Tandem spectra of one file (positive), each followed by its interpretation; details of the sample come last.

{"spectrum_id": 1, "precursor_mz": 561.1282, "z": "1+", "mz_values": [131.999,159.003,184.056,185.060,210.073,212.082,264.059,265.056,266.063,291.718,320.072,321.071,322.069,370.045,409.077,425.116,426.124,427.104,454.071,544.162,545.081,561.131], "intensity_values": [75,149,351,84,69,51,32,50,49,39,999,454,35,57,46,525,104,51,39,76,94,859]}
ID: Tentative formulas, best first: C20H25N4O15+ 0.10. Eluted at 70 s.

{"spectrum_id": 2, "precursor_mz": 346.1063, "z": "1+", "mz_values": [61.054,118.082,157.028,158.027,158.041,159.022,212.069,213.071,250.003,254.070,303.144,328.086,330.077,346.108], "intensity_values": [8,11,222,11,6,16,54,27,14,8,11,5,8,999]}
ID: Tentative formulas, best first: C16H21NNaO4S+ 0.09. Eluted at 74 s.

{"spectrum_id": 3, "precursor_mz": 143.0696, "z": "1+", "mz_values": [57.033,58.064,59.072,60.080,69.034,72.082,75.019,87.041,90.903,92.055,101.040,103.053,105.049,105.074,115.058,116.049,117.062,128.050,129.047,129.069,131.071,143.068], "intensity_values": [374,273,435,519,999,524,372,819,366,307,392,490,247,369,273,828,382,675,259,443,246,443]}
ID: Best ion formula, uncertain: C7H11O3+. Much of the strong signal is not assigned to this ion. Eluted at 95 s.

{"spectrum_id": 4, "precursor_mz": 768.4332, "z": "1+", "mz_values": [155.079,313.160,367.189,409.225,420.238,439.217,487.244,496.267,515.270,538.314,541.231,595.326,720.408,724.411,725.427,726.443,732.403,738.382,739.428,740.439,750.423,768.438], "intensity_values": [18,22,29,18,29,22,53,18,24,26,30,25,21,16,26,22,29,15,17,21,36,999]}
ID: Neutral losses: H2O to 750.423, CO to 740.439, HNCO to 725.427. Eluted at 114 s.

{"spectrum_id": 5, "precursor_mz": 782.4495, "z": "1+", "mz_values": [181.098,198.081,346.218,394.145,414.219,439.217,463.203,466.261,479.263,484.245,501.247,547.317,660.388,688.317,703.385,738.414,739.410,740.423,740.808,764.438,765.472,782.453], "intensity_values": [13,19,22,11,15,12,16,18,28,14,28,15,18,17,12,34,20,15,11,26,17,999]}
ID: Neutral losses: H2O to 764.438. Eluted at 118 s.

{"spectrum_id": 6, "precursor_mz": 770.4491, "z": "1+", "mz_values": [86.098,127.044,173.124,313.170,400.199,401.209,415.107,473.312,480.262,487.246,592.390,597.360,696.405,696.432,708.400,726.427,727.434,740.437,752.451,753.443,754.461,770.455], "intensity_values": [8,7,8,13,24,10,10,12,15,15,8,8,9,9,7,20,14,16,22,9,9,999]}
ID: Neutral losses: CH2O to 740.437. Eluted at 119 s.

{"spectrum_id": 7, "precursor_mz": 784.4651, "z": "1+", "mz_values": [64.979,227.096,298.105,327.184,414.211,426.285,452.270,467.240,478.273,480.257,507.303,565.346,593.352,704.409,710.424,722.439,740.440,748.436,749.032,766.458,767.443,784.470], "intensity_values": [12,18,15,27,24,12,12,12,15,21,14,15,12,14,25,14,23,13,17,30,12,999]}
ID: Neutral losses: NH3 to 767.443, H2O to 766.458. Eluted at 123 s.

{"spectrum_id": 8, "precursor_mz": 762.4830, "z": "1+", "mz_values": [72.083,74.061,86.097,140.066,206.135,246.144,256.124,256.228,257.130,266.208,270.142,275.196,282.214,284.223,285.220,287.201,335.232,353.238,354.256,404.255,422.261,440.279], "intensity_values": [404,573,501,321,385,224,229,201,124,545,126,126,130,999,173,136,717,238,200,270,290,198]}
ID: By mass alone: 86.097 C5H12N+, 74.061 C3H8NO+. Possible markers: 86.097 (leucine or isoleucine immonium). Eluted at 123 s.

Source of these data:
Organism: Antarctic bacteria
Instrument: Agilent QTOF
Run details: medium: CGA; treatment: sodium nitroprusside (SNP)
Data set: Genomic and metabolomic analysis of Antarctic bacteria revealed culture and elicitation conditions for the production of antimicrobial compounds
Keywords: Metabolome, Antarctic, Bacteria
